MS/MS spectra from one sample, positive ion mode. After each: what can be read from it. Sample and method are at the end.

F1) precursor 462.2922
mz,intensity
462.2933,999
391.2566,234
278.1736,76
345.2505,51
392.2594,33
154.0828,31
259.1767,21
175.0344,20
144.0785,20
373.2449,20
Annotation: Best ion formula, uncertain: C23H41N3NaO5+. This ion alone may not settle the call. RT = 560 s

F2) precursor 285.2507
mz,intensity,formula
285.2528,999,precursor
239.2472,543,C15H31N2+ (loss of CH2O2)
171.1853,347,C10H23N2+
132.1013,344,C6H14NO2+
154.1575,241,C10H20N+
95.0835,238,C7H11+
115.0738,118,C6H11O2+
152.9458,97,
191.0837,95,
192.0920,87,
Annotation: Best ion formula, uncertain: C16H33N2O2+. RT = 471 s

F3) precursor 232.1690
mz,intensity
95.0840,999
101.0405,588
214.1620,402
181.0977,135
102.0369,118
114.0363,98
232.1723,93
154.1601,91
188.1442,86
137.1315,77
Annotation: Ranked ion formulas (unconfirmed): C12H26NOS+ (67% of fragment height). The first would be C12H25NOS as [M+H]+. Under C12H26NOS+: fragment formulas: 214.1620 C12H24NS+, 188.1442 C10H22NS+, 137.1315 C10H17+, 114.0363 C5H8NS+, 102.0369 C4H8NS+, 101.0405 C5H9S+, 95.0840 C7H11+. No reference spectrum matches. RT = 560 s

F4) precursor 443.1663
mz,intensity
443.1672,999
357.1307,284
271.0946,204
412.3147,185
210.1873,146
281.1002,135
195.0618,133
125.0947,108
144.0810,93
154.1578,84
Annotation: By mass alone: 154.1578 C10H20N+. No confident formula. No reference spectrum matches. RT = 563 s

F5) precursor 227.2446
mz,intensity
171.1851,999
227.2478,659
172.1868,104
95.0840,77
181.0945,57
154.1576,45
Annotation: Ranked ion formulas (unconfirmed): C14H31N2+ (38% of fragment height). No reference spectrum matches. RT = 476 s

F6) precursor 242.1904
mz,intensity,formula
105.0686,999,C8H9+
103.0527,125,C8H7+
242.1941,102,
106.0716,101,
122.0950,45,C8H12N+
Annotation: Best ion formula, uncertain: C17H24N+. RT = 466 s

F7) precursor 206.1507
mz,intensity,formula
136.0754,999,C8H10NO+ (loss of C5H10)
206.1537,456,precursor
105.0695,279,C8H9+
98.0577,83,C5H8NO+
118.0635,72,C8H8N+ (loss of C5H12O)
119.0489,61,C8H7O+ (loss of C5H13N)
154.0727,59,
137.0764,46,
165.0236,43,
Annotation: C13H20NO+; most likely C13H19NO as [M+H]+. No structure assigned. RT = 451 s

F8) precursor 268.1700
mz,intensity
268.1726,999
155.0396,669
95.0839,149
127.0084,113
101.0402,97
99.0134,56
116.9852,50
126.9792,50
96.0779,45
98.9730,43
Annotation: Ranked ion formulas (unconfirmed): C15H26NOS+ (52% of fragment height). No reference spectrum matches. RT = 521 s

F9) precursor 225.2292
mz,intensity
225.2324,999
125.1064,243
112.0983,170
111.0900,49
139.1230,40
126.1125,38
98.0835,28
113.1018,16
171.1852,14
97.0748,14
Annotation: Ranked ion formulas (unconfirmed): C14H29N2+ (69% of fragment height). The first would be C14H28N2 as [M+H]+. Under C14H29N2+: assigned ions: 171.1852 C10H23N2+, 139.1230 C8H15N2+, 125.1064 C7H13N2+, 111.0900 C6H11N2+, 97.0748 C5H9N2+. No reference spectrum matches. RT = 440 s

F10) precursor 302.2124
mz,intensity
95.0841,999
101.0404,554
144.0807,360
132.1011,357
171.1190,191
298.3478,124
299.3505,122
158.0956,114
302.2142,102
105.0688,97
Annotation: Ranked ion formulas (unconfirmed): C16H32NO2S+ (84% of fragment height). The first would be C16H31NO2S as [M+H]+. Under C16H32NO2S+: main product ions: 171.1190 C10H19S+, 132.1011 C6H14NO2+, 105.0688 C8H9+, 101.0404 C5H9S+, 95.0841 C7H11+. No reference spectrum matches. RT = 666 s

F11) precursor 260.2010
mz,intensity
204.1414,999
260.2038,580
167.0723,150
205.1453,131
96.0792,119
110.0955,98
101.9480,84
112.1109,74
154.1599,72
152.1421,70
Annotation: By mass alone: 154.1599 C10H20N+, 112.1109 C7H14N+. Ranked ion formulas (unconfirmed): C14H30NOS+ (53% of fragment height). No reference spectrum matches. RT = 705 s

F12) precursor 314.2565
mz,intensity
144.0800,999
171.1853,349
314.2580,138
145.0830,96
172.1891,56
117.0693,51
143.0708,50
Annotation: By mass alone: 171.1853 C10H23N2+. Ranked ion formulas (unconfirmed): C20H32N3+ (55% of fragment height). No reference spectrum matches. RT = 506 s

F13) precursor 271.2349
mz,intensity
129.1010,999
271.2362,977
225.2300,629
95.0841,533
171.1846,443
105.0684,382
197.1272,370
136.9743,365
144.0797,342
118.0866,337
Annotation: Losses from the precursor: CH2O2 to 225.2300. By mass alone: 171.1846 C10H23N2+. Ranked ion formulas (unconfirmed): C15H31N2O2+ (60% of fragment height). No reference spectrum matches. RT = 452 s

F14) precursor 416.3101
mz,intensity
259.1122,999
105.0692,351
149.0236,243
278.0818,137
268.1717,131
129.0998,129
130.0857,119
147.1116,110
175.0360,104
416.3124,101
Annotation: Best ion formula, uncertain: C21H42N3O5+. A better scan would help confirm this. Much of the strong signal is not assigned to this ion. RT = 459 s

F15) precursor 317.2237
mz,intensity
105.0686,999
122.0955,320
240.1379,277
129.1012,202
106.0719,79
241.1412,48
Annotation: Ranked ion formulas (unconfirmed): C16H33N2O2S+ (89% of fragment height); C19H29N2O2+ (82% of fragment height). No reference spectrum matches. RT = 457 s

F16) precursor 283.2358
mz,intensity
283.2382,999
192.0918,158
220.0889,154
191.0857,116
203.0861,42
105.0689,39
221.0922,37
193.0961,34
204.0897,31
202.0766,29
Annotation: No confident formula. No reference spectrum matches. RT = 436 s

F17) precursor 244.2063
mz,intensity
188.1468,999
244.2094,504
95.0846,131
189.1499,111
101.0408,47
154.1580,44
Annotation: Ranked ion formulas (unconfirmed): C14H30NS+ (76% of fragment height). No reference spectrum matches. RT = 703 s

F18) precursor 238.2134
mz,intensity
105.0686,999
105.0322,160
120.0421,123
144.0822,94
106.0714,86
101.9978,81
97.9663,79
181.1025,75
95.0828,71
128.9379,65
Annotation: Ranked ion formulas (unconfirmed): C15H28NO+ (41% of fragment height). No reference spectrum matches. RT = 425 s

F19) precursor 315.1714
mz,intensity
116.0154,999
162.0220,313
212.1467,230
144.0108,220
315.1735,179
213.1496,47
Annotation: Ranked ion formulas (unconfirmed): C15H27N2O3S+ (85% of fragment height). The first would be C15H26N2O3S as [M+H]+. Under C15H27N2O3S+: main product ions: 212.1467 C12H22NS+, 162.0220 C5H8NO3S+, 144.0108 C5H6NO2S+, 116.0154 C4H6NOS+. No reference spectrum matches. RT = 576 s

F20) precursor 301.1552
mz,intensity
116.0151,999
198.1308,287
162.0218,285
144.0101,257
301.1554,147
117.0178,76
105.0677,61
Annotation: Ranked ion formulas (unconfirmed): C14H25N2O3S+ (79% of fragment height). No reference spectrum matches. RT = 534 s

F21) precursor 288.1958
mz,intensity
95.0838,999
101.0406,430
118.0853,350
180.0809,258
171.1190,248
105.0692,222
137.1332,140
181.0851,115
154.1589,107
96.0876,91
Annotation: By mass alone: 154.1589 C10H20N+, 137.1332 C10H17+, 118.0853 C5H12NO2+. Ranked ion formulas (unconfirmed): C15H30NO2S+ (59% of fragment height). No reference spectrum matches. RT = 643 s

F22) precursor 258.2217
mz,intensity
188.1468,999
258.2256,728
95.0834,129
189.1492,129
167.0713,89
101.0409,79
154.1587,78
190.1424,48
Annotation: By mass alone: 154.1587 C10H20N+. Ranked ion formulas (unconfirmed): C15H32NS+ (45% of fragment height). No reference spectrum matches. RT = 729 s

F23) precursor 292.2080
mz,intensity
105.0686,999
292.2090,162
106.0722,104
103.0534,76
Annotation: Ranked ion formulas (unconfirmed): C18H30NS+ (62% of fragment height); C14H30NO5+ (68% of fragment height). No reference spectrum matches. RT = 725 s

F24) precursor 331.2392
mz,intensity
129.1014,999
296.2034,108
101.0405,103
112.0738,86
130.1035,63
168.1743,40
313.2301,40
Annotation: Losses from the precursor: H2O + NH3 to 296.2034. Ranked ion formulas (unconfirmed): C17H35N2O2S+ (92% of fragment height); C20H31N2O2+ (69% of fragment height). The first would be C17H34N2O2S as [M+H]+. Under C17H35N2O2S+: peaks explained: 313.2301 C17H33N2OS+, 296.2034 C17H30NOS+, 168.1743 C11H22N+, 129.1014 C6H13N2O+, 112.0738 C6H10NO+, 101.0405 C5H9S+. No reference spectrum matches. RT = 485 s

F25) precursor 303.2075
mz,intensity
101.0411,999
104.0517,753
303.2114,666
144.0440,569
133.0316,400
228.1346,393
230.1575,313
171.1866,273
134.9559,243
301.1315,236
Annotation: By mass alone: 171.1866 C10H23N2+. No confident formula. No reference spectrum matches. RT = 453 s

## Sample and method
Sample origin: Photorhabdus or Xenorhabdus
Mass spectrometer: impact
Preparation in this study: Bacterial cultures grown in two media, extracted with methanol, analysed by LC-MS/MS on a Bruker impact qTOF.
This injection: material: bacterial culture extract; method: Bruker impact qTOF LC-MS/MS; extract: methanol
Study: PhotoXeno Thai screen
MassIVE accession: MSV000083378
